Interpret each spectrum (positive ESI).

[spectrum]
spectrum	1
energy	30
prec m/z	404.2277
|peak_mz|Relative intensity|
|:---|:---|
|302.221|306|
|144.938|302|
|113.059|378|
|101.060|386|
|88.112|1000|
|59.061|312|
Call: Ion formula probably C19H34NO8+. Another ion of the same compound would help confirm this. (p = 0.81) The spectrum may be mixed. Observed at 1613 s.
Annotated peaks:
  113.059: C6H9O2+
  101.060: C5H9O2+
  88.112: C5H14N+

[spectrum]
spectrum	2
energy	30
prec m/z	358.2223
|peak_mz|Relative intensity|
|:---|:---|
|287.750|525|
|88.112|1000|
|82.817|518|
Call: Ion formula probably C18H32NO6+. This scan alone may not settle the call. Much of the strong signal is not assigned to this ion. The spectrum may be mixed. Observed at 1613 s.

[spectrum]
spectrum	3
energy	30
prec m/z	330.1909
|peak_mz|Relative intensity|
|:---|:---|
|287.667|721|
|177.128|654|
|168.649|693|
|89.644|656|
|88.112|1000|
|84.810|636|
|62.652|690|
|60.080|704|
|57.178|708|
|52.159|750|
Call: Composition C16H28NO6+; not identified further. Much of the strong signal is not assigned to this ion. The spectrum may be mixed. Observed at 1613 s.

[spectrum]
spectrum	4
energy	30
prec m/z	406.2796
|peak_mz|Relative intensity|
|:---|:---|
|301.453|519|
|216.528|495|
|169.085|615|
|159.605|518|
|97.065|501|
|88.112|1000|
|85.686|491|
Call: Ion formula probably C20H40NO7+. This scan alone may not settle the call. (p = 0.72) The spectrum may be mixed. Observed at 1613 s.
Annotated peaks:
  169.085: C9H13O3+
  97.065: C6H9O+
  88.112: C5H14N+

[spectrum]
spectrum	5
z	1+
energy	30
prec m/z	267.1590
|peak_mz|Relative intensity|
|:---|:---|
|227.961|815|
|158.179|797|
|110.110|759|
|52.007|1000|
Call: Ion formula probably C15H23O4+. This scan alone may not settle the call. The spectrum may be mixed. Observed at 1614 s.

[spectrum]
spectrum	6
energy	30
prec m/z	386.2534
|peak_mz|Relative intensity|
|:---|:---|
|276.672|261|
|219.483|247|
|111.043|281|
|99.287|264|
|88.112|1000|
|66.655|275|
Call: Ion formula probably C20H36NO6+. This scan alone may not settle the call. (p = 0.77) The spectrum may be mixed. Observed at 1614 s.
Annotated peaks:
  111.043: C6H7O2+
  88.112: C5H14N+

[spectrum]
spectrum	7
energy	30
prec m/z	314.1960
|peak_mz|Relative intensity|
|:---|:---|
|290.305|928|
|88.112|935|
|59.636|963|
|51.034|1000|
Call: Ion formula probably C16H28NO5+. Another ion of the same compound would help confirm this. Much of the strong signal is not assigned to this ion. The spectrum may be mixed. Observed at 1614 s.

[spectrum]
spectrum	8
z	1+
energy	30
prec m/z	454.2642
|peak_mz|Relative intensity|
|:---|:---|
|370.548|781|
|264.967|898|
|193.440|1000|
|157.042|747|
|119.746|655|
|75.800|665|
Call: Ion formula probably C20H40NO10+. Another ion of the same compound would help confirm this. Much of the strong signal is not assigned to this ion. Observed at 1614 s.

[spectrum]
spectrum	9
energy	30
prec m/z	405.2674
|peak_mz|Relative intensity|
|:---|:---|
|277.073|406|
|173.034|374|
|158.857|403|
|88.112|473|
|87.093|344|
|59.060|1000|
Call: Ion formula probably C20H38NO7+. What was isolated is the M+1 isotope of that ion. The spectrum may be mixed. Observed at 1614 s.

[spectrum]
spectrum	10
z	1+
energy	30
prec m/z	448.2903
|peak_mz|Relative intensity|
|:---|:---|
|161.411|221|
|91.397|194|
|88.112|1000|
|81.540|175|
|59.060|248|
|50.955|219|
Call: Composition C22H42NO8+; not identified further. This scan alone may not settle the call. Much of the strong signal is not assigned to this ion. Observed at 1614 s.

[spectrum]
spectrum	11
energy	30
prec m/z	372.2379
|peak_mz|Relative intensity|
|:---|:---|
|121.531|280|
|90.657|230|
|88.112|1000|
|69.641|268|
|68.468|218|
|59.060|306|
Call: Ion formula probably C19H34NO6+. Another ion of the same compound would help confirm this. Much of the strong signal is not assigned to this ion. The spectrum may be mixed. Observed at 1615 s.

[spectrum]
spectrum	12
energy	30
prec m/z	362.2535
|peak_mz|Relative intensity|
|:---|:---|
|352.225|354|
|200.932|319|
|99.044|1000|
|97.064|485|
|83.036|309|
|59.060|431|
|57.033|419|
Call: Ion formula probably C18H36NO6+. (p = 0.70) The spectrum may be mixed. Observed at 1615 s.
Annotated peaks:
  99.044: C5H7O2+
  97.064: C6H9O+
  57.033: C3H5O+

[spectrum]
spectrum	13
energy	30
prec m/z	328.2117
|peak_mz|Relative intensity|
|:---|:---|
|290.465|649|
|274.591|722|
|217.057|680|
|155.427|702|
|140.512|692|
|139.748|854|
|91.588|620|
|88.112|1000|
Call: Ion formula probably C17H30NO5+. This scan alone may not settle the call. Much of the strong signal is not assigned to this ion. Observed at 1615 s.

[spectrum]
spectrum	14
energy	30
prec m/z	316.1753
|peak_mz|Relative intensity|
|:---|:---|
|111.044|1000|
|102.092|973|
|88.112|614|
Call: Ion formula probably C15H26NO6+. (p = 0.69) The spectrum may be mixed. Observed at 1615 s.
Annotated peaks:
  111.044: C6H7O2+
  102.092: C5H12NO+
  88.112: C5H14N+

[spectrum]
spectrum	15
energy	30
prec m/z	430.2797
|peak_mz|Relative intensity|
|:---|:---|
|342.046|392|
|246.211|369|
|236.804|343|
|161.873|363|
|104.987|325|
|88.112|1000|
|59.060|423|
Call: Ion formula probably C22H40NO7+. Another ion of the same compound would help confirm this. Much of the strong signal is not assigned to this ion. The spectrum may be mixed. Observed at 1615 s.

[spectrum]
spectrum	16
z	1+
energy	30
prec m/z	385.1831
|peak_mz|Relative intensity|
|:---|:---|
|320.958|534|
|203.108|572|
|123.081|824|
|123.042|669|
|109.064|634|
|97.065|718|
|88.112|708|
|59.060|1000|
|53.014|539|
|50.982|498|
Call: Composition C17H30NaO8+; not identified further. Another ion of the same compound would help confirm this. Observed at 1615 s.

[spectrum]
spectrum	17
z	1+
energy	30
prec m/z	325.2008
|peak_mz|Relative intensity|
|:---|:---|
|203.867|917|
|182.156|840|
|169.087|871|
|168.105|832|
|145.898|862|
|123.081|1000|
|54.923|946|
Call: Ion formula probably C18H29O5+. Another ion of the same compound would help confirm this. Much of the strong signal is not assigned to this ion. The spectrum may be mixed. Observed at 1615 s.

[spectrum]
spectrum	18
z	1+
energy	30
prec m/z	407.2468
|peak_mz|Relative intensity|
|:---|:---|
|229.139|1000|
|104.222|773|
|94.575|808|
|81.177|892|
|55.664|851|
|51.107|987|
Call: Ion formula probably C19H36NO8+. What was isolated is the M+1 isotope of that ion. Observed at 1615 s.

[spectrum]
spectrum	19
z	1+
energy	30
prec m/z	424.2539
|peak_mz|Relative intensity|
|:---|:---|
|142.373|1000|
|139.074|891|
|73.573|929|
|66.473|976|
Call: Ion formula probably C19H38NO9+. Another ion of the same compound would help confirm this. Much of the strong signal is not assigned to this ion. Observed at 1615 s.

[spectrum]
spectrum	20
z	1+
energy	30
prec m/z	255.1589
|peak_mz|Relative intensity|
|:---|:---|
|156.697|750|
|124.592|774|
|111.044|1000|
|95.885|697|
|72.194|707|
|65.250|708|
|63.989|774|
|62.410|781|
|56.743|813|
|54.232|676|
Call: Ion formula probably C14H23O4+. This scan alone may not settle the call. Much of the strong signal is not assigned to this ion. The spectrum may be mixed. Observed at 1615 s.

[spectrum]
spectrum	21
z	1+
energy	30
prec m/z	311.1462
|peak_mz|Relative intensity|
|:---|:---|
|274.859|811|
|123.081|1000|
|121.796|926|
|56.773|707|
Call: Ion formula probably C14H24NaO6+. Another ion of the same compound would help confirm this. Much of the strong signal is not assigned to this ion. The spectrum may be mixed. Observed at 1615 s.

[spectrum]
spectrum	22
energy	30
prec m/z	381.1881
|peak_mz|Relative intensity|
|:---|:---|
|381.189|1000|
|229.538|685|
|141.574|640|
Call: Ion formula probably C18H30NaO7+. Another ion of the same compound would help confirm this. Much of the strong signal is not assigned to this ion. Observed at 1615 s.

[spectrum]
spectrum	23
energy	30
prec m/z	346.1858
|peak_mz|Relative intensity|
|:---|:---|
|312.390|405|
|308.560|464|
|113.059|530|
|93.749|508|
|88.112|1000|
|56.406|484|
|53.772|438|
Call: Ion formula probably C16H28NO7+. Much of the strong signal is not assigned to this ion. The spectrum may be mixed. Observed at 1615 s.

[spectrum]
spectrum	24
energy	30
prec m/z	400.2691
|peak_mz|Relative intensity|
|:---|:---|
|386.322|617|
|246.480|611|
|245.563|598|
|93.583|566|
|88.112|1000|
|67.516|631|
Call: Ion formula probably C21H38NO6+. This scan alone may not settle the call. Much of the strong signal is not assigned to this ion. The spectrum may be mixed. Observed at 1615 s.

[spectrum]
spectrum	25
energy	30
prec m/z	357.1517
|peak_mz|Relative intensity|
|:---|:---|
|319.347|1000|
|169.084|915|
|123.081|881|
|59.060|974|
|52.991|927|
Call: Ion formula probably C15H26NaO8+. Another ion of the same compound would help confirm this. Much of the strong signal is not assigned to this ion. The spectrum may be mixed. Observed at 1615 s.

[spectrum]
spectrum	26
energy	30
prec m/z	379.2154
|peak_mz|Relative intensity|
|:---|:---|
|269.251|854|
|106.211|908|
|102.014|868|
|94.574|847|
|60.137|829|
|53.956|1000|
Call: Ion formula probably C17H32NO8+. What was isolated is the M+1 isotope of that ion. The spectrum may be mixed. Observed at 1616 s.

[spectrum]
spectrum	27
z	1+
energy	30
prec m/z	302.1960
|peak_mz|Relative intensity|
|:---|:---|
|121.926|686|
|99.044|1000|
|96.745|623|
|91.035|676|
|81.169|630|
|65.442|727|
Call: Composition C15H28NO5+; not identified further. This scan alone may not settle the call. Much of the strong signal is not assigned to this ion. Observed at 1616 s.

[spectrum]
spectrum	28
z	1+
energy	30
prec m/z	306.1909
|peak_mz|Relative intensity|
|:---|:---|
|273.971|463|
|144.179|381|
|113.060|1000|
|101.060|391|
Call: Ion formula probably C14H28NO6+. (p = 0.88). Observed at 1616 s.
Annotated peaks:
  113.060: C6H9O2+ (loss of C8H19NO4)
  101.060: C5H9O2+

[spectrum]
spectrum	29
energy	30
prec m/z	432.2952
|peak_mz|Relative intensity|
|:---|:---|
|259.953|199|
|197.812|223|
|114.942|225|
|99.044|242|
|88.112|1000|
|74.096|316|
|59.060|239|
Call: Ion formula probably C22H42NO7+. This scan alone may not settle the call. (p = 0.71) The spectrum may be mixed. Observed at 1616 s.
Annotated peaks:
  99.044: C5H7O2+
  88.112: C5H14N+
  74.096: C4H12N+

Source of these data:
Organism or sample type: Caenorhabditis elegans
Mass spectrometer: Thermo Orbitrap ID-X Tribrid
Study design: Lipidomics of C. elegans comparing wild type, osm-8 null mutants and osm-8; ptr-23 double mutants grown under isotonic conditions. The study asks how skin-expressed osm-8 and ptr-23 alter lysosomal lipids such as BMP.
Genotype: osm-8(dr170) mutant
Method: positive mode lipidomics, C18
Time: day 1 adult
Material: whole worms (day 1 adults)
Medium: NGM plates with OP50, 51 mM NaCl
Dataset: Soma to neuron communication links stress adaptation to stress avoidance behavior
